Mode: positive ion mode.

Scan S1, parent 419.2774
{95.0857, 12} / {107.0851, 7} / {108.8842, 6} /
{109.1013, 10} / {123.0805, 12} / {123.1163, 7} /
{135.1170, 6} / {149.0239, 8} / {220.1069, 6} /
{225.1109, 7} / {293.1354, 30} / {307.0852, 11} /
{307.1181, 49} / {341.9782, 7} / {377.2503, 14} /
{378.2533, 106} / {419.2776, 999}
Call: Ion formula probably C23H40NaO5+. This ion alone may not settle the call. Retention time: 648 s.

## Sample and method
Source: Pseudo-nitzschia subpacifica
MS platform: Q-Exactive
Preparation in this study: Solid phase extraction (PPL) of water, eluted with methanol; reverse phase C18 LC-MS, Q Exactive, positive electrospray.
Material: culture dissolved organic matter
Extract: filtered (DOM)
Dataset: Pseudonitzschia Metabolomes
